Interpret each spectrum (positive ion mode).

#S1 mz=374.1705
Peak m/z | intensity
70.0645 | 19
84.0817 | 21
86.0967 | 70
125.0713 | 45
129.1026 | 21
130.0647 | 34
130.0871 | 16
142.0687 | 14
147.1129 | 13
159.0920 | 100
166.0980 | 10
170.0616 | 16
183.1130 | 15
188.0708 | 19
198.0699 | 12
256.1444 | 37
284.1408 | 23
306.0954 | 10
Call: By mass alone: 166.0980 C8H12N3O+, 159.0920 C10H11N2+, 147.1129 C6H15N2O2+, 129.1026 C6H13N2O+, 125.0713 C6H9N2O+, 86.0967 C5H12N+. No confident formula. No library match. Observed at 3.6 min.

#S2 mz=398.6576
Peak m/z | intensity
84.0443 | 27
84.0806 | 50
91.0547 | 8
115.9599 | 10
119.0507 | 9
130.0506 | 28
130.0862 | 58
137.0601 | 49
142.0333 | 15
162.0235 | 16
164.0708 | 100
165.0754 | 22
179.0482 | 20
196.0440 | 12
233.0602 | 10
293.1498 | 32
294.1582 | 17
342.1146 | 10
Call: By mass alone: 137.0601 C8H9O2+, 130.0862 C6H12NO2+, 91.0547 C7H7+, 84.0806 C5H10N+, 84.0443 C4H6NO+. No confident formula. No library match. Observed at 3.6 min.

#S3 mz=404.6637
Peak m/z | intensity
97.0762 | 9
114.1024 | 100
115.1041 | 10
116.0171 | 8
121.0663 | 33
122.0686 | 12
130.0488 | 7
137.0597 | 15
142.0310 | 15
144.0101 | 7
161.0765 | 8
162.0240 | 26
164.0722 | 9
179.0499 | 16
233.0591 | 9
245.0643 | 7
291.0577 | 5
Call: By mass alone: 114.1024 C5H12N3+, 97.0762 C5H9N2+. No confident formula. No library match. Observed at 3.7 min.

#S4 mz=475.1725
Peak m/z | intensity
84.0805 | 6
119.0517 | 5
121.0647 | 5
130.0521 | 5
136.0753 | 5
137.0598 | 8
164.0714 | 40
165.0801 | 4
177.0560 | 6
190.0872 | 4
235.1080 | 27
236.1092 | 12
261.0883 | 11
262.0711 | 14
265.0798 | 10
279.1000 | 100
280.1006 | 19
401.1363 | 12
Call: By mass alone: 137.0598 C8H9O2+, 121.0647 C8H9O+, 84.0805 C5H10N+. No confident formula. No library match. Observed at 3.8 min.

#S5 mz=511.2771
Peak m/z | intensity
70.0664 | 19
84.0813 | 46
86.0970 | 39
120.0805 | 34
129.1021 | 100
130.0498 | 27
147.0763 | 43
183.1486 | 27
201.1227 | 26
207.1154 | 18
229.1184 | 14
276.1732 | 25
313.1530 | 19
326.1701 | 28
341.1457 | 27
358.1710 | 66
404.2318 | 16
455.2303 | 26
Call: By mass alone: 147.0763 C5H11N2O3+, 130.0498 C5H8NO3+, 129.1021 C6H13N2O+, 120.0805 C8H10N+, 86.0970 C5H12N+, 84.0813 C5H10N+. No confident formula. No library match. Observed at 3.8 min.

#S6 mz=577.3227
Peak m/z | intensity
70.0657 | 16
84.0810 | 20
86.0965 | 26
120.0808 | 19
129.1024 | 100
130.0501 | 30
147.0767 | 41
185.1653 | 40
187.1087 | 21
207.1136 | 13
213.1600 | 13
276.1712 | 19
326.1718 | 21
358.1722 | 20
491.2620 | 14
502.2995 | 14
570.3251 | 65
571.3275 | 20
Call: By mass alone: 147.0767 C5H11N2O3+, 130.0501 C5H8NO3+, 129.1024 C6H13N2O+, 120.0808 C8H10N+, 86.0965 C5H12N+, 84.0810 C5H10N+, 70.0657 C4H8N+. No confident formula. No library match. Observed at 3.8 min.

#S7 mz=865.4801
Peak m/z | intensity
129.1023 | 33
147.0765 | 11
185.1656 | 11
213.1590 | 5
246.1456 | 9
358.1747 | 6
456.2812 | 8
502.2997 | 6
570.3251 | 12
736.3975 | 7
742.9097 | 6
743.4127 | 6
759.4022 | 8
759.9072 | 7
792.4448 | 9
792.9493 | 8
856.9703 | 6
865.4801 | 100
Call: By mass alone: 147.0765 C5H11N2O3+, 129.1023 C6H13N2O+. No confident formula. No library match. Observed at 3.8 min.

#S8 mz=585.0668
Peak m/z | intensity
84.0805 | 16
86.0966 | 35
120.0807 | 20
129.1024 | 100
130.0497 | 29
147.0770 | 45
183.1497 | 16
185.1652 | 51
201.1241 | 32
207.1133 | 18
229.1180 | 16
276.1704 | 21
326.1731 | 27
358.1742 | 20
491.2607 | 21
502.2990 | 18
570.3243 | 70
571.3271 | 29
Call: By mass alone: 147.0770 C5H11N2O3+, 130.0497 C5H8NO3+, 129.1024 C6H13N2O+, 120.0807 C8H10N+, 86.0966 C5H12N+, 84.0805 C5H10N+. No confident formula. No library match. Observed at 3.9 min.

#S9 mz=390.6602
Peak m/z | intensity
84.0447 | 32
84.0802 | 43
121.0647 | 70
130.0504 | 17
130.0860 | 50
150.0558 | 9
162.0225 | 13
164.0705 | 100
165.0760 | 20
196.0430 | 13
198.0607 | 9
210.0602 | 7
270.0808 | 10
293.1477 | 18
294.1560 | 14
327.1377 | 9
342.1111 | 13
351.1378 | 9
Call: By mass alone: 130.0860 C6H12NO2+, 130.0504 C5H8NO3+, 121.0647 C8H9O+, 84.0447 C4H6NO+. No confident formula. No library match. Observed at 3.9 min.

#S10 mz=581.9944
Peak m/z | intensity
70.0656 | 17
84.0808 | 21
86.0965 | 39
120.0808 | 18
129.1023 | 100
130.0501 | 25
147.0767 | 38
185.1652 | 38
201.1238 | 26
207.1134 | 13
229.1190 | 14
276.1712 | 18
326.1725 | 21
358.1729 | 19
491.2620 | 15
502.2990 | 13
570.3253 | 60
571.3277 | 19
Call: By mass alone: 147.0767 C5H11N2O3+, 130.0501 C5H8NO3+, 129.1023 C6H13N2O+, 120.0808 C8H10N+, 86.0965 C5H12N+, 84.0808 C5H10N+, 70.0656 C4H8N+. No confident formula. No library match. Observed at 3.9 min.

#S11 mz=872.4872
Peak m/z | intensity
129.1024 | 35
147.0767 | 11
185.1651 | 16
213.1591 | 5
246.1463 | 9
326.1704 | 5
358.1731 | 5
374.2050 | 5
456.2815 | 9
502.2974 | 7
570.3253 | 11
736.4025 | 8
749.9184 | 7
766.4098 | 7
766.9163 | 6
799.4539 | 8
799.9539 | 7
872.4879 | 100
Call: By mass alone: 147.0767 C5H11N2O3+, 129.1024 C6H13N2O+. No confident formula. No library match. Observed at 3.9 min.

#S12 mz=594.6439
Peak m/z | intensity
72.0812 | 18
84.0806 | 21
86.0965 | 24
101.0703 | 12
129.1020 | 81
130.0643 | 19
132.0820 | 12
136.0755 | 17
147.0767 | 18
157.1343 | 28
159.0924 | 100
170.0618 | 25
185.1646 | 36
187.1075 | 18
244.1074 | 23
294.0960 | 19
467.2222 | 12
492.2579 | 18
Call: By mass alone: 147.0767 C5H11N2O3+, 136.0755 C8H10NO+, 129.1020 C6H13N2O+, 86.0965 C5H12N+, 84.0806 C5H10N+, 72.0812 C4H10N+. No confident formula. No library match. Observed at 3.9 min.

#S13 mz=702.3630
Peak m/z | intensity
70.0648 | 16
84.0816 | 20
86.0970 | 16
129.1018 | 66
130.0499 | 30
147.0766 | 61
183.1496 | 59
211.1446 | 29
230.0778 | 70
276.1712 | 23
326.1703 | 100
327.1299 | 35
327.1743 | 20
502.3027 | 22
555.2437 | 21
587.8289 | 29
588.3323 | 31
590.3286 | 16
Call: By mass alone: 147.0766 C5H11N2O3+, 130.0499 C5H8NO3+, 129.1018 C6H13N2O+, 86.0970 C5H12N+, 70.0648 C4H8N+. No confident formula. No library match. Observed at 4.0 min.

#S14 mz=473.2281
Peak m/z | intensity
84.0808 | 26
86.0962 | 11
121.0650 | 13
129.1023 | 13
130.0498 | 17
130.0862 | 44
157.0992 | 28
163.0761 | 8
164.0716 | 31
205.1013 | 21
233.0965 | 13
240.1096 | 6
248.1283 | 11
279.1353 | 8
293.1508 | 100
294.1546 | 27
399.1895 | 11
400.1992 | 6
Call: By mass alone: 130.0862 C6H12NO2+, 130.0498 C5H8NO3+, 129.1023 C6H13N2O+, 121.0650 C8H9O+, 86.0962 C5H12N+, 84.0808 C5H10N+. No confident formula. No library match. Observed at 4.0 min.

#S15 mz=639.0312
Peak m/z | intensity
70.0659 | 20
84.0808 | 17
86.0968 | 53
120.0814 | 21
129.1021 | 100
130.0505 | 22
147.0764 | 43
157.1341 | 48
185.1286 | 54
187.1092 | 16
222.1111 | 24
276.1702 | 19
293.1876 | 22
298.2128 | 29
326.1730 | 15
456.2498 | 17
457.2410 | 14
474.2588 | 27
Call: By mass alone: 157.1341 C8H17N2O+, 147.0764 C5H11N2O3+, 130.0505 C5H8NO3+, 129.1021 C6H13N2O+, 120.0814 C8H10N+, 86.0968 C5H12N+, 84.0808 C5H10N+. No confident formula. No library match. Observed at 4.0 min.

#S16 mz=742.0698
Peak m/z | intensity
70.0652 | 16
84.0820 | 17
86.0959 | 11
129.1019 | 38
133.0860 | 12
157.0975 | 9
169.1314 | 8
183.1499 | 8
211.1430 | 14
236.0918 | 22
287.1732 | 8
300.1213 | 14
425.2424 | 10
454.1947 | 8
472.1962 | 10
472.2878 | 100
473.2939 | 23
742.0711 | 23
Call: By mass alone: 157.0975 C7H13N2O2+, 133.0860 C6H13O3+, 129.1019 C6H13N2O+, 70.0652 C4H8N+. No confident formula. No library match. Observed at 4.0 min.

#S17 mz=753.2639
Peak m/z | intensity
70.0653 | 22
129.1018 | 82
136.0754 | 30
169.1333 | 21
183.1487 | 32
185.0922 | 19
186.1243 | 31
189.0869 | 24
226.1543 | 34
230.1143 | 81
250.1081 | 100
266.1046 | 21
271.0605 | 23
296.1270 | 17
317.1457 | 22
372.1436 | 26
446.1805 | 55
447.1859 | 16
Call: By mass alone: 169.1333 C9H17N2O+, 136.0754 C8H10NO+, 129.1018 C6H13N2O+, 70.0653 C4H8N+. No confident formula. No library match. Observed at 4.0 min.

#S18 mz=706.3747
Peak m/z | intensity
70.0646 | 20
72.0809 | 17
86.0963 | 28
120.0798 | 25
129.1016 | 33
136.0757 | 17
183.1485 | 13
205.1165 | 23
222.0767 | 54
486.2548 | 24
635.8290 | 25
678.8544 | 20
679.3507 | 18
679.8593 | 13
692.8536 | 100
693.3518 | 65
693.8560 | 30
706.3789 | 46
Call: By mass alone: 136.0757 C8H10NO+, 86.0963 C5H12N+, 72.0809 C4H10N+. No confident formula. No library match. Observed at 4.0 min.

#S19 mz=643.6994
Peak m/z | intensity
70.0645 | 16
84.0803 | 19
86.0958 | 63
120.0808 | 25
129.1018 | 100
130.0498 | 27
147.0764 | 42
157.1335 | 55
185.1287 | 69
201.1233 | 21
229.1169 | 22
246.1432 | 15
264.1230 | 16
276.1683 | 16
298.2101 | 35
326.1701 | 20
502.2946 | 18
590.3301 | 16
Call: By mass alone: 157.1335 C8H17N2O+, 147.0764 C5H11N2O3+, 130.0498 C5H8NO3+, 120.0808 C8H10N+, 84.0803 C5H10N+. No confident formula. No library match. Observed at 4.0 min.

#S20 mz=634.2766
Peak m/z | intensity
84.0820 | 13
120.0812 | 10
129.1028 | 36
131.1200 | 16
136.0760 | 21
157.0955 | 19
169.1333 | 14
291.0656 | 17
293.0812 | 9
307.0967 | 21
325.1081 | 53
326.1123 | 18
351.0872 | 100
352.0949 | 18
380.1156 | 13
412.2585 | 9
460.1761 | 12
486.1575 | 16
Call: By mass alone: 169.1333 C9H17N2O+, 136.0760 C8H10NO+, 129.1028 C6H13N2O+, 120.0812 C8H10N+. No confident formula. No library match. Observed at 4.2 min.

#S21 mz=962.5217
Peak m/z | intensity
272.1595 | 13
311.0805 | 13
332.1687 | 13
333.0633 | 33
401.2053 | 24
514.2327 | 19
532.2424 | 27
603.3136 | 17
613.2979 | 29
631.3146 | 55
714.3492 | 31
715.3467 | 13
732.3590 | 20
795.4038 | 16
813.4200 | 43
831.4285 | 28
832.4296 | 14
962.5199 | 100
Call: C42H76N9O14S+; most likely C42H75N9O14S as [M+H]+. No structure assigned. Observed at 4.3 min.
Assigned peaks: m/z 962.5199 precursor; m/z 732.3590 C31H54N7O11S+

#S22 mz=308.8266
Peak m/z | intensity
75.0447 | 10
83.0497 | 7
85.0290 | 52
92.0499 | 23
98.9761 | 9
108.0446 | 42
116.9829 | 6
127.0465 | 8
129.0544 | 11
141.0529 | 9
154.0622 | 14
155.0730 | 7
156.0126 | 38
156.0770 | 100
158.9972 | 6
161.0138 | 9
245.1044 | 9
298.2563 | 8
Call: By mass alone: 108.0446 C6H6NO+, 92.0499 C6H6N+, 85.0290 C4H5O2+, 83.0497 C5H7O+. No confident formula. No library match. Observed at 4.3 min.

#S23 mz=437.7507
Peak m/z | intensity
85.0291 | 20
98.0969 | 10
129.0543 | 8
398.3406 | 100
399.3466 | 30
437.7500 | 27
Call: By mass alone: 129.0543 C6H9O3+, 98.0969 C6H12N+. No confident formula. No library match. Observed at 4.4 min.

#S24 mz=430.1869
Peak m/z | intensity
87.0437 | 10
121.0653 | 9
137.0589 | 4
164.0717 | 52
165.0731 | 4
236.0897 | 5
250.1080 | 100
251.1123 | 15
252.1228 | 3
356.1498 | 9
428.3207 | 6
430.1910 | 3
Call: Tentative composition C23H28NO7+. Observed at 4.4 min.
Assigned peaks: m/z 430.1910 precursor; m/z 356.1498 C20H22NO5+ (loss of C3H6O2); m/z 250.1080 C13H16NO4+ (loss of C10H12O3); m/z 164.0717 C9H10NO2+; m/z 121.0653 C8H9O+; m/z 87.0437 C4H7O2+

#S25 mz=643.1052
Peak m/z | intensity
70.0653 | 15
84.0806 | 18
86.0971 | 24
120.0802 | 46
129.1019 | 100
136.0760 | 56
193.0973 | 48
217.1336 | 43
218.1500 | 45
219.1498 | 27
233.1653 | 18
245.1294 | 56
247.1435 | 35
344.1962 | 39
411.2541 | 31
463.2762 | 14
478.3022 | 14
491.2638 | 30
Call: By mass alone: 136.0760 C8H10NO+, 129.1019 C6H13N2O+, 84.0806 C5H10N+, 70.0653 C4H8N+. No confident formula. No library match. Observed at 4.5 min.

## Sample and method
Source given for the study: food metagenome
Instrument: maXis
Preparation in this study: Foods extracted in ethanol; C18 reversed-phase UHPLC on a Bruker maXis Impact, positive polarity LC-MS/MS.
Dose: 10x dilution
Material: food
Extract: ethanol
Method: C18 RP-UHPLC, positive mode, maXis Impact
Title: FOOD Project - Plate 1
Accession: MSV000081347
